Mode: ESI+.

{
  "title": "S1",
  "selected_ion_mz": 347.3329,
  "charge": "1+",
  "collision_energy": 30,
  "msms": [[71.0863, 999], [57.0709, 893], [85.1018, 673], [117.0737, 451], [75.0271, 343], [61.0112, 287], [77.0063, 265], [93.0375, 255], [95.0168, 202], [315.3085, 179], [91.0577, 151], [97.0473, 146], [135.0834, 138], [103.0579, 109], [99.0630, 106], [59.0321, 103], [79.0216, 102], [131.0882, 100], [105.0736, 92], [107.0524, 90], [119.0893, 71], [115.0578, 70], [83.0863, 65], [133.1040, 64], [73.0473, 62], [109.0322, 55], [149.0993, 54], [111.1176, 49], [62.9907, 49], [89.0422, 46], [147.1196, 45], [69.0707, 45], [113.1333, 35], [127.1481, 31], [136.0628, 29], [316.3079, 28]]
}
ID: Losses from the precursor: CH4O to 315.3085. By mass alone: 85.1018 C6H13+, 83.0863 C6H11+, 71.0863 C5H11+. RT = 981 s

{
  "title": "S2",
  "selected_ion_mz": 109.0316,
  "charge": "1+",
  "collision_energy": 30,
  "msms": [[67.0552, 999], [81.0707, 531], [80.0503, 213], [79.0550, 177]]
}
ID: The ion is C3H9O2S+. A better scan would help confirm this. RT = 1012 s

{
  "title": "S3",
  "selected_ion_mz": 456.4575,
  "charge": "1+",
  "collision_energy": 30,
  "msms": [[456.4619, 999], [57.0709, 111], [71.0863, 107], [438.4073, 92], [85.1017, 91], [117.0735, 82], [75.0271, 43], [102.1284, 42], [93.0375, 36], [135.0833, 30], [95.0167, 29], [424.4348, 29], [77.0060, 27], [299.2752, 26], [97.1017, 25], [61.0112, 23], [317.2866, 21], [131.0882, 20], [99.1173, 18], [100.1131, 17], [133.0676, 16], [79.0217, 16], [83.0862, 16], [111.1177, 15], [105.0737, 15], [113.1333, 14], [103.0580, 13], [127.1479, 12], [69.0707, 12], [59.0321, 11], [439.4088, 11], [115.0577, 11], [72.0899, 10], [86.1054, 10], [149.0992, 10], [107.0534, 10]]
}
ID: Losses from the precursor: CH4O to 424.4348. By mass alone: 113.1333 C8H17+, 111.1177 C8H15+, 102.1284 C6H16N+, 99.1173 C7H15+, 97.1017 C7H13+, 85.1017 C6H13+, 83.0862 C6H11+, 71.0863 C5H11+. RT = 970 s

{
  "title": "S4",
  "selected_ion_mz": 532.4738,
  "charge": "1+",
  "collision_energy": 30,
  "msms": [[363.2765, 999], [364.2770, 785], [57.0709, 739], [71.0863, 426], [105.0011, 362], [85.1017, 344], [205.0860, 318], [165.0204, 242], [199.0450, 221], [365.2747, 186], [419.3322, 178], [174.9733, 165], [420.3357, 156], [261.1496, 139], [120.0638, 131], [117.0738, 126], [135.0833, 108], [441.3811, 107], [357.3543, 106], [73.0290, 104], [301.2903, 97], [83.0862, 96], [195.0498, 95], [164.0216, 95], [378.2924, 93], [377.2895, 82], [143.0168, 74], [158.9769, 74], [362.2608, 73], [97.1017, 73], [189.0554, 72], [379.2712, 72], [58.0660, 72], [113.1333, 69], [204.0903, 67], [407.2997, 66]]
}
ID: By mass alone: 113.1333 C8H17+, 97.1017 C7H13+, 85.1017 C6H13+, 83.0862 C6H11+, 73.0290 C3H5O2+. RT = 927 s

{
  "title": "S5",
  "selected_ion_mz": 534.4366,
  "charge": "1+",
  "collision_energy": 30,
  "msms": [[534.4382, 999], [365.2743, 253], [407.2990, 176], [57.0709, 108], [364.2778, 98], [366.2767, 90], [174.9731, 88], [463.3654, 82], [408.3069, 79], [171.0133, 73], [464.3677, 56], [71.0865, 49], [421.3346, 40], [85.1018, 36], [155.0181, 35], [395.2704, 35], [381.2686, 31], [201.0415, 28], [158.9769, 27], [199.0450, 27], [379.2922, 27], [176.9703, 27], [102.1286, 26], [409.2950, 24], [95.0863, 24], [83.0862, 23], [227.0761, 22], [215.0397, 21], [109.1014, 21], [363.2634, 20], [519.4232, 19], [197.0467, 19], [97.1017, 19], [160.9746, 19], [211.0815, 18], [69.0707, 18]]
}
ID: By mass alone: 109.1014 C8H13+, 97.1017 C7H13+, 95.0863 C7H11+, 85.1018 C6H13+, 83.0862 C6H11+. RT = 1006 s

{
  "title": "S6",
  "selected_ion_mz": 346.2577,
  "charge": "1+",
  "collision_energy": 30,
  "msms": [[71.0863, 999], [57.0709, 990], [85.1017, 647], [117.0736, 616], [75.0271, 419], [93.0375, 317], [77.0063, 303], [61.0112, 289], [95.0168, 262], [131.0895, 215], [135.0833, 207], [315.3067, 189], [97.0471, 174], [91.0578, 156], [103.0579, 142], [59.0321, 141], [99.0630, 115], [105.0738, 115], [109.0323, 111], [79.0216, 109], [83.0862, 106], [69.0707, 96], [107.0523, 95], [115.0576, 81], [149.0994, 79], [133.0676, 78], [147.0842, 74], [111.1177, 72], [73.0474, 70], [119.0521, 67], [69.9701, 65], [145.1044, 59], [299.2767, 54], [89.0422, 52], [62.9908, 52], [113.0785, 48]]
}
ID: Ion formula probably C18H36NO5+. Some main peaks are unassigned, so the spectrum may be mixed. RT = 961 s

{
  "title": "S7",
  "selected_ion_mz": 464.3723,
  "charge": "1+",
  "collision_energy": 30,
  "msms": [[74.0971, 999, "C4H12N+"], [149.0230, 350, "C8H5O3+"], [71.0863, 333, "C5H11+"], [171.0133, 227], [57.0709, 217, "C4H9+"], [85.1018, 202, "C6H13+"], [156.9989, 133], [157.1031, 103], [394.2885, 62], [70.0351, 62], [408.3073, 60], [109.1014, 56, "C8H13+"], [187.0086, 54], [95.0863, 52, "C7H11+"], [407.2997, 49], [172.9927, 48], [423.2937, 47], [83.0862, 44, "C6H11+"], [393.2878, 43], [97.1017, 42, "C7H13+"], [77.0064, 41], [409.2793, 41], [123.1167, 41, "C9H15+"], [175.1139, 39], [81.0707, 38], [111.1177, 37], [155.0181, 34], [424.3032, 32], [432.4087, 31], [172.0127, 31], [69.0707, 30], [193.1264, 28], [153.0024, 27], [131.0882, 26], [117.0738, 25], [75.1005, 23]]
}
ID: Ion formula probably C28H50NO4+. RT = 1037 s.
Candidates for C28H46O4 [M+NH4]+, with the chance of each: Didecyl phthalate, CCCCCCCCCCOC(=O)c1ccccc1C(=O)OCCCCCCCCCC (0.10); something else (0.90)

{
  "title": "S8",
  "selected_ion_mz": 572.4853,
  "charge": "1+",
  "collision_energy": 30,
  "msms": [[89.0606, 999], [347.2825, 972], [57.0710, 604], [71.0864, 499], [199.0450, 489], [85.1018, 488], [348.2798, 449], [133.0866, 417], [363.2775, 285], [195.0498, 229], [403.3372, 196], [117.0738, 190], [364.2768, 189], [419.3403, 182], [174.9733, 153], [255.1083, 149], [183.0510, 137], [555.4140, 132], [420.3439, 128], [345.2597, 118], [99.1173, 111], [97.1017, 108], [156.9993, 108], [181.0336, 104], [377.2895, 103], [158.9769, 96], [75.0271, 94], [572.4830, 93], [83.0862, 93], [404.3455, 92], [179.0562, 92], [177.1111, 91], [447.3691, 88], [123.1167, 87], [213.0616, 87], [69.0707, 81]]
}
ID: By mass alone: 133.0866 C6H13O3+, 99.1173 C7H15+, 97.1017 C7H13+, 85.1018 C6H13+, 83.0862 C6H11+. Often a marker: 133.0866 (polyethylene glycol unit); isomers are possible. RT = 999 s

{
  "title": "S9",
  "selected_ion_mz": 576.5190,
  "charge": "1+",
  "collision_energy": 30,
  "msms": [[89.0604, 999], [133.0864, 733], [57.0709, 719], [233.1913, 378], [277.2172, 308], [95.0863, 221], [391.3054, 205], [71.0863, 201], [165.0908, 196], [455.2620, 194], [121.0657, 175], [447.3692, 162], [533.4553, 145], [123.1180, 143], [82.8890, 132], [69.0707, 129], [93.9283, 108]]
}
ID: By mass alone: 133.0864 C6H13O3+, 95.0863 C7H11+, 89.0604 C4H9O2+. Often a marker: 133.0864 (polyethylene glycol unit), 89.0604 (polyethylene glycol unit); isomers are possible. RT = 997 s

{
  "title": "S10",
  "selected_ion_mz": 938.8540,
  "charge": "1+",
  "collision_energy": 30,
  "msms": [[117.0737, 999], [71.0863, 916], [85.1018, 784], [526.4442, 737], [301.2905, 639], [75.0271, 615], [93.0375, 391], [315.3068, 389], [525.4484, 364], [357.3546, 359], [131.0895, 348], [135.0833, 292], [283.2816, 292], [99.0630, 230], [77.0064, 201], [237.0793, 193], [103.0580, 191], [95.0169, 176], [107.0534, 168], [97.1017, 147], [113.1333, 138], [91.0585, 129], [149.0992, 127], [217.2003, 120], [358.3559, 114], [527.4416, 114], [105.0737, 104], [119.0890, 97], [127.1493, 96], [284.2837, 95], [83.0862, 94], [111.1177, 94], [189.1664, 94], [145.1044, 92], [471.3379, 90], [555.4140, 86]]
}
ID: By mass alone: 113.1333 C8H17+, 111.1177 C8H15+, 97.1017 C7H13+, 85.1018 C6H13+, 83.0862 C6H11+. RT = 1001 s

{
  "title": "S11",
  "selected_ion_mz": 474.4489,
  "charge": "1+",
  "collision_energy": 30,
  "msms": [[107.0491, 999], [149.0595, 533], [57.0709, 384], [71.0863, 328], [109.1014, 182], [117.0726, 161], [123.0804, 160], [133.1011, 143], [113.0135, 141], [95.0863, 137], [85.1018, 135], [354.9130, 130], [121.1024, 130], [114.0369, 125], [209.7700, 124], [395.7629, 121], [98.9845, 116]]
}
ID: By mass alone: 133.1011 C10H13+, 123.0804 C8H11O+, 109.1014 C8H13+, 107.0491 C7H7O+, 95.0863 C7H11+, 85.1018 C6H13+. RT = 960 s

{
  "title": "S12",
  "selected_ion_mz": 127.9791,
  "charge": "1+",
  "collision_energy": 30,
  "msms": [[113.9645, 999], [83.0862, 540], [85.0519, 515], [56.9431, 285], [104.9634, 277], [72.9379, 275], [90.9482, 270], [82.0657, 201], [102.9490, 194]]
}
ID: Likely inorganic or metal-containing ion. RT = 950 s

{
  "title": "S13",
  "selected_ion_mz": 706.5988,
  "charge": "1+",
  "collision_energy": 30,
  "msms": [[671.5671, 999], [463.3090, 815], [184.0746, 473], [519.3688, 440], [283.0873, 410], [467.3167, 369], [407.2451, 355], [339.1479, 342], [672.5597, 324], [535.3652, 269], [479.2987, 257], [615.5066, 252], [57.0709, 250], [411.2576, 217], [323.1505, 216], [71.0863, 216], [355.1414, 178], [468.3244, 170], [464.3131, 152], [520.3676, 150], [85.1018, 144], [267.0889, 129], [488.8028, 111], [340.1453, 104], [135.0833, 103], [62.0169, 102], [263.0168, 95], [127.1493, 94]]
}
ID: Losses from the precursor: H2O + NH3 to 671.5671. By mass alone: 85.1018 C6H13+. RT = 1011 s

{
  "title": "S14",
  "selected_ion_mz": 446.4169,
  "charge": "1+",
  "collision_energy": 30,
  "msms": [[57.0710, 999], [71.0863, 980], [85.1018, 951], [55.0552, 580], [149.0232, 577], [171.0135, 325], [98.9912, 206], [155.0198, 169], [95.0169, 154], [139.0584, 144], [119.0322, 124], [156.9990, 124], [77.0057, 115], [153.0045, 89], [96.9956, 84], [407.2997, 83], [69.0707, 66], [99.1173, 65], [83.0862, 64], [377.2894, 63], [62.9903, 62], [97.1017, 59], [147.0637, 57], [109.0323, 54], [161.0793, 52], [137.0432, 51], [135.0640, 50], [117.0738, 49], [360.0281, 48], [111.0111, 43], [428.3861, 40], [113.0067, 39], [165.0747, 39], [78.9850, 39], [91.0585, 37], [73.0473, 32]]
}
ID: By mass alone: 99.1173 C7H15+, 97.1017 C7H13+, 85.1018 C6H13+, 83.0862 C6H11+. RT = 1001 s

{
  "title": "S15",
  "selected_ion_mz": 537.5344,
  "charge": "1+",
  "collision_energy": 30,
  "msms": [[282.2801, 999, "C18H36NO+"], [281.2934, 232], [299.3061, 225, "C18H39N2O+"], [283.2816, 91]]
}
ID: Tentatively N-[2-(hexadecanoylamino)ethyl]hexadecanamide, CCCCCCCCCCCCCCCC(=O)NCCNC(=O)CCCCCCCCCCCCCCC or a related isomer (C34H68N2O2, [M+H]+). Class: Fatty Acyls. RT = 1029 s.
Candidates for C34H68N2O2 [M+H]+, with the chance of each: N-[2-(hexadecanoylamino)ethyl]hexadecanamide, CCCCCCCCCCCCCCCC(=O)NCCNC(=O)CCCCCCCCCCCCCCC (0.68); something else (0.32)

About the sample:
Organism or sample type: Homo sapiens
Instrument: Agilent 6545 QTOF
Sample metadata: strain: MDA-MB-231; extract: 80% methanol; genotype: control (empty vector); material: breast cancer cells; chromatography: Reversed phase; Agilent InfityLab Poroshell 120 SB-C18 (100 x 2.1mm, 2.7um)
Dataset: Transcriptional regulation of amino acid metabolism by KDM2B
